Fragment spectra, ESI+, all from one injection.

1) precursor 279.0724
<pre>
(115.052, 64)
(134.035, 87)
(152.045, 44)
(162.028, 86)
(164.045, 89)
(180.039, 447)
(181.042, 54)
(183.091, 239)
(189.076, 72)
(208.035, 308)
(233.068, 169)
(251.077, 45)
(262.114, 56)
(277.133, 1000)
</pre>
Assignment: Ion formula probably C11H11N4O5+. A better scan would help confirm this. Some main peaks are unassigned, so the spectrum may be mixed. RT 7.5 min.

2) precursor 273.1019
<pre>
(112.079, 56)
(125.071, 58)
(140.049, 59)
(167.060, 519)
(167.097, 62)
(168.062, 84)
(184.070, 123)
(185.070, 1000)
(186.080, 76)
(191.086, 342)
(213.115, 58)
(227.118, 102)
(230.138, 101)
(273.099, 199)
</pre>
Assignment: Ion formula probably C18H13N2O+. RT 8.4 min.
Chance of each structure for C18H12N2O [M+H]+: phenyl(9H-pyrido[3,4-b]indol-1-yl)methanone, O=C(c1ccccc1)c1nccc2c1[nH]c1ccccc12: 0.20; phenyl(9H-pyrido[3,4-b]indol-3-yl)methanone, O=C(c1ccccc1)c1cc2c(cn1)[nH]c1ccccc12: 0.04; something else: 0.76
Fragment ions: 140.049 C10H6N+ loss of C8H7NO; 167.060 C11H7N2+ loss of C7H6O; 185.070 C11H9N2O+ loss of C7H4; 273.099 precursor

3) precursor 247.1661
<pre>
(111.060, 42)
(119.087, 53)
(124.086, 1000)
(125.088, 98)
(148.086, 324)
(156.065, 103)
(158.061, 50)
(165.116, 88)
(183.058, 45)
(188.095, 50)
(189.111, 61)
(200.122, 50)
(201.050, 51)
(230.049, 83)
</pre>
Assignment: Ion formula probably C12H19N6+. This ion alone may not settle the call. RT 8.8 min.
Fragment ions: 124.086 C6H10N3+ loss of C6H9N3; 148.086 C8H10N3+ loss of C4H9N3

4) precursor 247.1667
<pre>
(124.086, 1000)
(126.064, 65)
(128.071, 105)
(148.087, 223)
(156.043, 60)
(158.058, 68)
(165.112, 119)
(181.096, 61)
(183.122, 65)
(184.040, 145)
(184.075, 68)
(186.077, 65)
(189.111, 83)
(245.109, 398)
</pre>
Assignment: Ion formula probably C12H19N6+. A better scan would help confirm this. RT 8.3 min.
Fragment ions: 124.086 C6H10N3+ loss of C6H9N3; 165.112 C8H13N4+ loss of C4H6N2

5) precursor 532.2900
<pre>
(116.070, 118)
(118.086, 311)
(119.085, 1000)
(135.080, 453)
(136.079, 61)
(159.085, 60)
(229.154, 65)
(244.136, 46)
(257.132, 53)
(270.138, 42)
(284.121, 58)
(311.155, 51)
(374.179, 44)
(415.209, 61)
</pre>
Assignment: By mass alone: 135.080 C9H11O+, 119.085 C9H11+, 118.086 C5H12NO2+, 116.070 C5H10NO2+. RT 7.6 min.

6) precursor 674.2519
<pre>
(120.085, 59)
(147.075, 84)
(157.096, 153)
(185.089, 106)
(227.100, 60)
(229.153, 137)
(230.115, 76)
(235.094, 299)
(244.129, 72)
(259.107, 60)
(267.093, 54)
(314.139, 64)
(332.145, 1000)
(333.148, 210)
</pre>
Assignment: By mass alone: 157.096 C7H13N2O2+, 147.075 C5H11N2O3+. RT 7.9 min.

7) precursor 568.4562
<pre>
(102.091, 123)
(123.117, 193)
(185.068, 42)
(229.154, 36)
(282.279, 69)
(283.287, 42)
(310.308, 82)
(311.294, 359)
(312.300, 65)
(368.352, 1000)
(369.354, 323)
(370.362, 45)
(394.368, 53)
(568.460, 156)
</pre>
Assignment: Likely formula C33H61NO6 ([M+H]+, ion C33H62NO6+). RT 8.4 min.

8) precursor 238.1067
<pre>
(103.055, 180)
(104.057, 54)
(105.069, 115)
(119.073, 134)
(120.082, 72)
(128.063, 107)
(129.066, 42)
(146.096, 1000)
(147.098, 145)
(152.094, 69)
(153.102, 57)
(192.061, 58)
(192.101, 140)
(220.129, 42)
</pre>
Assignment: Tentatively 1-carboxyethylphenylalanine, CC(NC(Cc1ccccc1)C(=O)O)C(=O)O or a related isomer (C12H15NO4, [M+H]+). Likely class: Carboxylic acids and derivatives. A better scan would help confirm this. RT 8.6 min.
Chance of each structure for C12H15NO4 [M+H]+: 1-carboxyethylphenylalanine, CC(NC(Cc1ccccc1)C(=O)O)C(=O)O: 0.25; something else: 0.75
Fragment ions: 105.069 C8H9+ loss of C4H7NO4; 119.073 C8H9N+•; 146.096 C10H12N+ loss of C2H4O4; 192.101 C11H14NO2+ loss of CH2O2

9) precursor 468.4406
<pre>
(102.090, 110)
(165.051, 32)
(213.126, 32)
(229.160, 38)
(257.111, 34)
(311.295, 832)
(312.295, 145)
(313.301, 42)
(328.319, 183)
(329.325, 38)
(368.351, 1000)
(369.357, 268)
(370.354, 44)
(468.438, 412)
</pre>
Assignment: Composition C29H58NO3+; not identified further. A better scan would help confirm this. RT 8.2 min.

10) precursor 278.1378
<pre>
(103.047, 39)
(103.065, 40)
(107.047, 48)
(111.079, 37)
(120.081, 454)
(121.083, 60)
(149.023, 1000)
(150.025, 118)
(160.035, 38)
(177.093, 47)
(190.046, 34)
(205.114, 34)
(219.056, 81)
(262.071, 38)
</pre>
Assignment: Likely formula C15H19NO4 ([M+H]+, ion C15H20NO4+). A better scan would help confirm this. RT 8.7 min.
Fragment ions: 120.081 C8H10N+ loss of C7H10O4; 149.023 C8H5O3+ loss of C7H15NO

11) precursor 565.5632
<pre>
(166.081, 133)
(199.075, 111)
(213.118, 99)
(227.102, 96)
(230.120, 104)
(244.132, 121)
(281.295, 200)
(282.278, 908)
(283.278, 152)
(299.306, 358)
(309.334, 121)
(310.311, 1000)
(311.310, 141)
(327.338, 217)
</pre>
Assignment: Composition C36H73N2O2+; not identified further. A better scan would help confirm this. RT 8.6 min.

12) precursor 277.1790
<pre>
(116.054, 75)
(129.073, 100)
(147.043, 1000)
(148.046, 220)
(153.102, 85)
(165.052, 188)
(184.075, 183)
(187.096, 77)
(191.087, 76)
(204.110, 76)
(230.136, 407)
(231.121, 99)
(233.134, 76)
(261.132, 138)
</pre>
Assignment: Likely formula C17H24O3 ([M+H]+, ion C17H25O3+). Some main peaks are unassigned, so the spectrum may be mixed. RT 8.1 min.

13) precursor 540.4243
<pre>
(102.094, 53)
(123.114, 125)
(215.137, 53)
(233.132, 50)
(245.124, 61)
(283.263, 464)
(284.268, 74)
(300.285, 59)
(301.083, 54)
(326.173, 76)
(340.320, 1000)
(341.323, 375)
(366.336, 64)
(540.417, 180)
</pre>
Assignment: Likely formula C31H57NO6 ([M+H]+, ion C31H58NO6+). Likely class: Fatty Acyls. RT 7.9 min.
Chance of each structure for C31H57NO6 [M+H]+: CCCCCCCCCCCCCCCC(=O)OCCN1C(C)(C)CC(OC(=O)CCC(=O)O)CC1(C)C (in silico): 0.23; something else: 0.77
Fragment ions: 233.132 C18H17+; 283.263 C18H35O2+; 340.320 C21H42NO2+; 366.336 C23H44NO2+ loss of C8H14O4; 540.417 precursor

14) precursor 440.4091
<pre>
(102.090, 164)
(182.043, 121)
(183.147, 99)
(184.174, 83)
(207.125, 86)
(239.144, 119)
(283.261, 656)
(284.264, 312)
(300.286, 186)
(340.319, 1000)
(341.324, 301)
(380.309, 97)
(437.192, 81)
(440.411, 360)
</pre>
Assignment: Ion formula probably C27H54NO3+. RT 7.8 min.
Fragment ions: 102.090 C5H12NO+; 283.261 C18H35O2+ loss of C9H19NO; 340.319 C21H42NO2+ loss of C6H12O; 440.411 precursor

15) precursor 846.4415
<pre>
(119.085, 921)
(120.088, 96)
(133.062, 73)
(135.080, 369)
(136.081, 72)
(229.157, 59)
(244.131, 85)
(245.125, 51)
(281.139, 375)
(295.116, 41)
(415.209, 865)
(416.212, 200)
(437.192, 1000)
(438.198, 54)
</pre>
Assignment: By mass alone: 135.080 C9H11O+, 119.085 C9H11+. RT 7.6 min.

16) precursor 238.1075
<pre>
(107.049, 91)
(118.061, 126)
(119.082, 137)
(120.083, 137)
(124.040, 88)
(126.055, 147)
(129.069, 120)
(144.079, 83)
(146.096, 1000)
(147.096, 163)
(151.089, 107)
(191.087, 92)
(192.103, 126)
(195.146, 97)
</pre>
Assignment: Ion formula probably C12H16NO4+. RT 9.1 min.
Fragment ions: 107.049 C7H7O+ loss of C5H9NO3; 124.040 C6H6NO2+ loss of C6H10O2; 126.055 C6H8NO2+ loss of C6H8O2; 129.069 C10H9+ loss of C2H7NO4; 144.079 C10H10N+ loss of C2H6O4; 146.096 C10H12N+ loss of C2H4O4

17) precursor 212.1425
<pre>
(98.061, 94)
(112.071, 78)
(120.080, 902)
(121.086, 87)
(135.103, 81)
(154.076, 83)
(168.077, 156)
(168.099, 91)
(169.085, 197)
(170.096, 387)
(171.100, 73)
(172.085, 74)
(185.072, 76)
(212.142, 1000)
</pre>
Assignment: [M+H]+ of C15H17N; best candidate, uncertain: N-phenyl-4-propan-2-ylaniline, CC(C)c1ccc(Nc2ccccc2)cc1. Likely class: Benzene and substituted derivatives. A better scan would help confirm this. RT 8.8 min.
Chance of each structure for C15H17N [M+H]+: N-phenyl-4-propan-2-ylaniline, CC(C)c1ccc(Nc2ccccc2)cc1: 0.51; something else: 0.49
Fragment ions: 120.080 C8H10N+ loss of C7H8; 170.096 C12H12N+ loss of C3H6; 212.142 precursor

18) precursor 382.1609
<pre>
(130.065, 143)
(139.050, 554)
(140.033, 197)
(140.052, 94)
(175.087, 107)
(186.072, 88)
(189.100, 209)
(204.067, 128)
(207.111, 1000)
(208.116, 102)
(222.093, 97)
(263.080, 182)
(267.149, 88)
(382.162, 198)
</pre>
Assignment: Composition C20H25NNaO5+; not identified further. This ion alone may not settle the call. RT 7.4 min.

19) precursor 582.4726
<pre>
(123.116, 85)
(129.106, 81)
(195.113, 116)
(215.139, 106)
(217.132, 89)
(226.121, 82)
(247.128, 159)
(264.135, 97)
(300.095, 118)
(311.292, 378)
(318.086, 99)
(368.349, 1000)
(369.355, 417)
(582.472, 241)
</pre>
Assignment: Ion formula probably C34H64NO6+. RT 8.8 min.
Fragment ions: 123.116 C9H15+; 226.121 C15H16NO+; 311.292 C20H39O2+; 368.349 C23H46NO2+; 582.472 precursor

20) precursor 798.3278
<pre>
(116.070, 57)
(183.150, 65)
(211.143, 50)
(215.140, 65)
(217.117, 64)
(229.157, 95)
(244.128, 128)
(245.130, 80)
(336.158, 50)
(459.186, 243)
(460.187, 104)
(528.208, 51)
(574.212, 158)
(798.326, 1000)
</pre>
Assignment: Likely formula C35H49N7O13 ([M+Na]+, ion C35H49N7NaO13+). This ion alone may not settle the call. RT 7.5 min.
Fragment ions: 116.070 C5H10NO2+; 211.143 C11H19N2O2+; 229.157 C16H21O+; 798.326 precursor

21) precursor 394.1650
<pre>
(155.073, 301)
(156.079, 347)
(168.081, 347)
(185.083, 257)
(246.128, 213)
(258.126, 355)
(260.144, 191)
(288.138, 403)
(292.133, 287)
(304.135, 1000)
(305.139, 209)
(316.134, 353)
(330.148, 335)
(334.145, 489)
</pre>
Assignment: Losses from the precursor: CH2O2 + H2O to 330.148. RT 7.9 min.

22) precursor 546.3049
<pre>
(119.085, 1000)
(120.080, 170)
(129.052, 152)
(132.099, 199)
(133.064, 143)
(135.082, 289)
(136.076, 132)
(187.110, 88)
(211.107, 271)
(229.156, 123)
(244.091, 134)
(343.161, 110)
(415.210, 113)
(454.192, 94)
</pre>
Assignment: By mass alone: 136.076 C8H10NO+, 120.080 C8H10N+, 119.085 C9H11+. Often a marker: 120.080 (phenylalanine immonium); isomers are possible. RT 7.6 min.

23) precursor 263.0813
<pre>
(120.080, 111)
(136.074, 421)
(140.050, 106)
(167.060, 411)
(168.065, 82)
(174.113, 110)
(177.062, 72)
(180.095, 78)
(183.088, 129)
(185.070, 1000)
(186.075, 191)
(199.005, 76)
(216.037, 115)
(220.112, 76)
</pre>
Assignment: Ranked ion formulas (unconfirmed): C16H11N2O2+ (36% of fragment height). RT 8.2 min.

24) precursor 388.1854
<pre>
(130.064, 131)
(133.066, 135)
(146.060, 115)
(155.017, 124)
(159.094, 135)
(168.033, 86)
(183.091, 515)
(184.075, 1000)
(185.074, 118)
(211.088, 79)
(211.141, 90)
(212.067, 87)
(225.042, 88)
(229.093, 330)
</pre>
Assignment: By mass alone: 130.064 C9H8N+. RT 8.4 min.

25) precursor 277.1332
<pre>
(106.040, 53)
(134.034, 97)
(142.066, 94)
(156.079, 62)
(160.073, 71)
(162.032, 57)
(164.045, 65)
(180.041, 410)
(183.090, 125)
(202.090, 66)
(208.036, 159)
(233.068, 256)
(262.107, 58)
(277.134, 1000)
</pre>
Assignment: Ion formula probably C18H17N2O+. A better scan would help confirm this. RT 7.5 min.

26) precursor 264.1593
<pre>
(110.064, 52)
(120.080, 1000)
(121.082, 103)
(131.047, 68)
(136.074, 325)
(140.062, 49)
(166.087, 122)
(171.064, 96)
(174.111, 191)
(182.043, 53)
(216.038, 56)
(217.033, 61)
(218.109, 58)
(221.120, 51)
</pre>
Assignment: Tentatively Phe-C6:0, CCCCCC(=O)NC(Cc1ccccc1)C(=O)O or a related isomer (C15H21NO3, [M+H]+). Likely class: Carboxylic acids and derivatives. RT 7.6 min.
Chance of each structure for C15H21NO3 [M+H]+: Phe-C6:0, CCCCCC(=O)NC(Cc1ccccc1)C(=O)O: 0.21; 2-(4-methylpentanoylamino)-3-phenylpropanoic acid, CC(C)CCC(=O)NC(Cc1ccccc1)C(=O)O: 0.18; something else: 0.61
Fragment ions: 120.080 C8H10N+ loss of C7H12O3; 136.074 C8H10NO+ loss of C7H12O2; 174.111 C8H16NO3+ loss of C7H6

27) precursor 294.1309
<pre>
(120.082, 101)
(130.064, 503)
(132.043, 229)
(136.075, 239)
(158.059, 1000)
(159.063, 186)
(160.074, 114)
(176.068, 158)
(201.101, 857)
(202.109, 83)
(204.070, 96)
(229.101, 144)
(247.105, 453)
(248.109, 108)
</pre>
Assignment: By mass alone: 136.075 C8H10NO+, 130.064 C9H8N+. Often a marker: 136.075 (tyrosine immonium), 130.064 (indole methylene); isomers are possible. RT 7.4 min.

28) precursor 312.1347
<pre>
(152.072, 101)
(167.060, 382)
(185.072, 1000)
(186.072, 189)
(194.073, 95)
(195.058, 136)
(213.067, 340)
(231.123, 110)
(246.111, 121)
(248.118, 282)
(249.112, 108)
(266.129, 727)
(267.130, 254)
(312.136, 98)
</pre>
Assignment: Composition C17H18N3O3+; not identified further. A better scan would help confirm this. RT 8.7 min.

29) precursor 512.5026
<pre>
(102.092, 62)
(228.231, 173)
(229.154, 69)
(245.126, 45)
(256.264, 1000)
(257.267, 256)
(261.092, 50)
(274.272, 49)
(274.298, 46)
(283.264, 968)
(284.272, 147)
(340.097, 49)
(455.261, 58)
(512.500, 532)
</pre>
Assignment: Composition C32H66NO3+; not identified further. A better scan would help confirm this. RT 9.3 min.

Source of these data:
MS platform: maXis
Medium: BHI broth, anaerobic
Time: day 10
Extract: methanol-water (4:1)
Run type: medium control
Dataset: C.acnes and S.aureus BHI coculture
